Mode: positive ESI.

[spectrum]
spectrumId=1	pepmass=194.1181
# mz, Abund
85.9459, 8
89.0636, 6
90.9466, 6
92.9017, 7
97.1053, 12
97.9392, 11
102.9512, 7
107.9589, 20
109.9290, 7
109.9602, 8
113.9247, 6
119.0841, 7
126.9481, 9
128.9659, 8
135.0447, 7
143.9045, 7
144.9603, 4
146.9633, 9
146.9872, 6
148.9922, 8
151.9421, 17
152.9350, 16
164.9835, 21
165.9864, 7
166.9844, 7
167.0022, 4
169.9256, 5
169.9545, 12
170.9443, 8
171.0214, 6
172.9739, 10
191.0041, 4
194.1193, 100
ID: Tentative composition C11H16NO2+. Retention 608 s.

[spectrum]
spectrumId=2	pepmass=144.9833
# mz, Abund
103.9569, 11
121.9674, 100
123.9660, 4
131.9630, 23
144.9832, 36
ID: Tentative composition C5H2N2NaS+. The call may need more than this one scan. Some main peaks are unassigned, so the spectrum may be mixed. Retention 616 s.

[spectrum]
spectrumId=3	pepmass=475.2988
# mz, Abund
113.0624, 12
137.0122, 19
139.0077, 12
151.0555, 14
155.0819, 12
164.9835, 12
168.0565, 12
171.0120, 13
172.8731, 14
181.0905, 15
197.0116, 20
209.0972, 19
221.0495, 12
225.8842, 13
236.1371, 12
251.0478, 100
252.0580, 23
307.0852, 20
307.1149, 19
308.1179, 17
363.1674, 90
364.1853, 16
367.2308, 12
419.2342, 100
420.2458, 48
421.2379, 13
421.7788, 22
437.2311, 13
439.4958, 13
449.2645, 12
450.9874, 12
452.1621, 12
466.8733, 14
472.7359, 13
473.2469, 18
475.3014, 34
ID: Tentative composition C28H44O4P+. Some main peaks are unassigned, so the spectrum may be mixed. Retention 620 s.

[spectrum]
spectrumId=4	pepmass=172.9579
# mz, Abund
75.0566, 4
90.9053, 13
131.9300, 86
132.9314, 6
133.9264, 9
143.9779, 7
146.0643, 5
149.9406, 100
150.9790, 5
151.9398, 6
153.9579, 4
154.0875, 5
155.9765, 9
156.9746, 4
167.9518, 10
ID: Reads as inorganic or metal-containing ion. Confidence 0.80. Retention 615 s.

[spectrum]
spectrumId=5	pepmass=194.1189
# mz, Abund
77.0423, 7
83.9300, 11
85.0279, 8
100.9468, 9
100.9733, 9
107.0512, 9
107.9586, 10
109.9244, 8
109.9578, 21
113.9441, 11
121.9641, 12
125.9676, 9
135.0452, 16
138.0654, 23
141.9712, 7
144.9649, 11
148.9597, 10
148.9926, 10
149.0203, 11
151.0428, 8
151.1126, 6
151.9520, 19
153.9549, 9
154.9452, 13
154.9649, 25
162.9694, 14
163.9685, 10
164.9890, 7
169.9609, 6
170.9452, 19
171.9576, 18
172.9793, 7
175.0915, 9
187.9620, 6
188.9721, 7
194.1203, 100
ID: Losses from the precursor: C3H9N to 135.0452. Retention 610 s.

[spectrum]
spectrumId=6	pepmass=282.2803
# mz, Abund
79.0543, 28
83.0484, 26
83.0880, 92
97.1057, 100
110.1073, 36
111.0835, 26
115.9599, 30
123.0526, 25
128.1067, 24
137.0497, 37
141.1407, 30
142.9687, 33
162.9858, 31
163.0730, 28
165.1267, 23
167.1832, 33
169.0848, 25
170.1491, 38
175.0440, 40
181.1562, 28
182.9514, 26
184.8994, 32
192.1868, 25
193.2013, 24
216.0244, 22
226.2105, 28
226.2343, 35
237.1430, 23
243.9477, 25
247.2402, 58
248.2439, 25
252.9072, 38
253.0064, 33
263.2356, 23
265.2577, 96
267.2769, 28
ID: No annotation. Retention 618 s.

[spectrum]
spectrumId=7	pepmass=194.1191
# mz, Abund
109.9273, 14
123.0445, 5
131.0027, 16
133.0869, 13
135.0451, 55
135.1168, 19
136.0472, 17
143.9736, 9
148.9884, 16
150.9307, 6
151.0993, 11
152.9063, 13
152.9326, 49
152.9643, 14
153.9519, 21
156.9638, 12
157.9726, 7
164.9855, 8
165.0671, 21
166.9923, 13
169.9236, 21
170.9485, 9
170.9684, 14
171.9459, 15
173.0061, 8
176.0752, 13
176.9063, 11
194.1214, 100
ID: Unassigned. Retention 617 s.

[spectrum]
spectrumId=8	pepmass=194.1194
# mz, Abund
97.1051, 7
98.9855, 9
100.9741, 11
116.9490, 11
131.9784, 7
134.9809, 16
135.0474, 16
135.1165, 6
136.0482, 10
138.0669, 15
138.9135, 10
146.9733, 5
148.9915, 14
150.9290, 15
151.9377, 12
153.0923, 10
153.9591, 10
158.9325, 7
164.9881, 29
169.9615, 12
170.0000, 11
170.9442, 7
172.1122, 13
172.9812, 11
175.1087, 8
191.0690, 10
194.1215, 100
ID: Losses from the precursor: C3H9N to 135.0474. Retention 620 s.

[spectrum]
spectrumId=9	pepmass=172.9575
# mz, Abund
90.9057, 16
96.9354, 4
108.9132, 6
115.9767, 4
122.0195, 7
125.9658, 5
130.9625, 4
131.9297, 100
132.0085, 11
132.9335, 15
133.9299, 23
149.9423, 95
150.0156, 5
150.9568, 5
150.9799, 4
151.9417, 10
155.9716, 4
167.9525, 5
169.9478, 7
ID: Reads as inorganic or metal-containing ion. Confidence 0.80. Retention 618 s.

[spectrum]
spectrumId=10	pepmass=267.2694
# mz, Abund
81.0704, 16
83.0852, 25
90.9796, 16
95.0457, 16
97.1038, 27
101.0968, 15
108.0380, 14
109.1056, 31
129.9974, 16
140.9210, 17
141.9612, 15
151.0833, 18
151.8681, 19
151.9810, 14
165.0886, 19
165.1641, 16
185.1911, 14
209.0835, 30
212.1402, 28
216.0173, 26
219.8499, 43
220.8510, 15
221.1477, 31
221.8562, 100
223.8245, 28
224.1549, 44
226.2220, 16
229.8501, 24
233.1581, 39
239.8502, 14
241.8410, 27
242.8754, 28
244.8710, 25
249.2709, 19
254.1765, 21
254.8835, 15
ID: The ion is C18H35O+. A better scan would help confirm this. Some main peaks are unassigned, so the spectrum may be mixed. Retention 613 s.

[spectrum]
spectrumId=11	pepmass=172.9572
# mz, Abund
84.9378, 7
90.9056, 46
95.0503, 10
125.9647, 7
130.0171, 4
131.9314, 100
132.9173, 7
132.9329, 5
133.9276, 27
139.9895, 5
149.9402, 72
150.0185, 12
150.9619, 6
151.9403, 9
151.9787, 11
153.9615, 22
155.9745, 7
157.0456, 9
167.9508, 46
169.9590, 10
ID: Reads as inorganic or metal-containing ion. Confidence 0.80. Retention 613 s.

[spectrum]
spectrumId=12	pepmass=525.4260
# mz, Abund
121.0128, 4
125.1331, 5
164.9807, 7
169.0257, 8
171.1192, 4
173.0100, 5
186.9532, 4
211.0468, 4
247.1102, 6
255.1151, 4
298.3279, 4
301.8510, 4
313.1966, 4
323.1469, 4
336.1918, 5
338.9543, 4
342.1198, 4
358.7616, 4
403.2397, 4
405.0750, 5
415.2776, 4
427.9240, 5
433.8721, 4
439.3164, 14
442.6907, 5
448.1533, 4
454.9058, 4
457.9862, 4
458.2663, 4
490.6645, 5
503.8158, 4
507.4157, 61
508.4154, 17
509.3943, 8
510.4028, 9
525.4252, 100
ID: Unassigned. Retention 614 s.

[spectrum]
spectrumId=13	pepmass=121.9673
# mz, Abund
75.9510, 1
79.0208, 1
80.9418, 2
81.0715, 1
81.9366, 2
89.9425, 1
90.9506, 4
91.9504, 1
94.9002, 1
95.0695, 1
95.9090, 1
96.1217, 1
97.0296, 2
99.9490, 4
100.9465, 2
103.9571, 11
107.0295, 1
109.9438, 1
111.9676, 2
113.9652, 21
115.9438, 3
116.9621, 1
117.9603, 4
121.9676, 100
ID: Reads as inorganic or metal-containing ion. Confidence 0.80. Retention 608 s.

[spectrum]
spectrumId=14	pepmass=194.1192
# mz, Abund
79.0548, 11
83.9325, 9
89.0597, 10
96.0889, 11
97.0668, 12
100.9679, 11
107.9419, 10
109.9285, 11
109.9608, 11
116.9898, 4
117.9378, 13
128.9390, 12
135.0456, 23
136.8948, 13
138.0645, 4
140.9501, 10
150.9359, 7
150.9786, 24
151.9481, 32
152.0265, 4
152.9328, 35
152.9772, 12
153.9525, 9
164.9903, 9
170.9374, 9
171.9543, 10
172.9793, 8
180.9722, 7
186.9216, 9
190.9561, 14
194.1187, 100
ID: Losses from the precursor: C3H9N to 135.0456. Retention 621 s.

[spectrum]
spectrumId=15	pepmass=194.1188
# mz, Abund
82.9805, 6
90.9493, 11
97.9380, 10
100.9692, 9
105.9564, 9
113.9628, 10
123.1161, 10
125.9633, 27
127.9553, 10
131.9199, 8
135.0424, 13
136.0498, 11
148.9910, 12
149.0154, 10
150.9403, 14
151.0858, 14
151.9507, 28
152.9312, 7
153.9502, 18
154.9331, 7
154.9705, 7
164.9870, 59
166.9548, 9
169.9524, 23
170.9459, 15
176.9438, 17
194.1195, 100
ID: Tentative composition C11H16NO2+. A better scan would help confirm this. Some main peaks are unassigned, so the spectrum may be mixed. Retention 614 s.

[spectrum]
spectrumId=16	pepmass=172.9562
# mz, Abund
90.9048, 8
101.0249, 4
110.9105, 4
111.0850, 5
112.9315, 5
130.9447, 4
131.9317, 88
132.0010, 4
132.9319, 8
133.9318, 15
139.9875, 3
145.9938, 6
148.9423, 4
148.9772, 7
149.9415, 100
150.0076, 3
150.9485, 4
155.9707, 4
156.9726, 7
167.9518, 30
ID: Reads as inorganic or metal-containing ion. Confidence 0.80. Retention 621 s.

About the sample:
MS platform: maXis 4G
Run type: blank
Data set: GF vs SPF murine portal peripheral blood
